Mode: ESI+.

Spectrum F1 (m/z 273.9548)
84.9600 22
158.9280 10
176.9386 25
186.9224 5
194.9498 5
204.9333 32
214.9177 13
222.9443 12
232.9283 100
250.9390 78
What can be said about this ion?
Likely inorganic or metal-containing ion. (p = 0.80). Retention 1.5 min.

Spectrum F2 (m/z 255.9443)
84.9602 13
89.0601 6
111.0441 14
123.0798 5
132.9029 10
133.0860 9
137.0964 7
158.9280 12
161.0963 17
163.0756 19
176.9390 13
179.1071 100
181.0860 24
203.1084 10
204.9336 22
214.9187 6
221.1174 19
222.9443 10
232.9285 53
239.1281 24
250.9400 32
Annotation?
Unknown. Retention 6.7 min.

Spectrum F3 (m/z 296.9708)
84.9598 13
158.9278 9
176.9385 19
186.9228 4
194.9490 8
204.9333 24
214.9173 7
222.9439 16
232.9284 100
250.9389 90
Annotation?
Likely inorganic or metal-containing ion. (p = 0.80). Retention 1.2 min.

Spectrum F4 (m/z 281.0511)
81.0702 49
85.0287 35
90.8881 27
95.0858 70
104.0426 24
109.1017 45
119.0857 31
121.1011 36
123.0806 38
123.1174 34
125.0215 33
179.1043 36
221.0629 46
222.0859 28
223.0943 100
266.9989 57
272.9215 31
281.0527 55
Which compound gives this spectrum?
No confident match or formula. Retention 10.9 min.

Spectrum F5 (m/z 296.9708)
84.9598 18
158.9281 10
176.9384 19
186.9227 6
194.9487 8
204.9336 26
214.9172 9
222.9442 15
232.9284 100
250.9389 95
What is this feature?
Likely inorganic or metal-containing ion. (p = 0.80). Retention 2.1 min.

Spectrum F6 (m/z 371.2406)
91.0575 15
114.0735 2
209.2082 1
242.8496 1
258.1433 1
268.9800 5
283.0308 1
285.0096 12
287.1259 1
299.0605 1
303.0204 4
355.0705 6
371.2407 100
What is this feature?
Composition C18H36NaO6+; not identified further. Another ion of the same compound would help confirm this. Retention 10.6 min.

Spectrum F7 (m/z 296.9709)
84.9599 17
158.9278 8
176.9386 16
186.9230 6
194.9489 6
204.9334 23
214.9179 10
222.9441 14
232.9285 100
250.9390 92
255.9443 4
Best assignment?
Likely inorganic or metal-containing ion. (p = 0.80). Retention 2.8 min.

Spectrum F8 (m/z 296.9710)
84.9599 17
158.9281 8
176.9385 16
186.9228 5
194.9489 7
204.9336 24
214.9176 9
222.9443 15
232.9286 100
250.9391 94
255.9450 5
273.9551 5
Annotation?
Likely inorganic or metal-containing ion. (p = 0.80). Retention 3.2 min.

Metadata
Source given for the study: environmental samples
Acquired on: Q Exactive
Study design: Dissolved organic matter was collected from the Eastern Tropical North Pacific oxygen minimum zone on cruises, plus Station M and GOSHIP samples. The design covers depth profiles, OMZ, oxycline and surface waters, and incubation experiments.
Sample: method: C18 reverse phase, Q Exactive, positive ESI; material: dissolved organic matter from seawater (PPL extract); extract: solid phase extraction (PPL), methanol; setting: oxycline
Dataset: Lab ETNP 2017 and 2018
MassIVE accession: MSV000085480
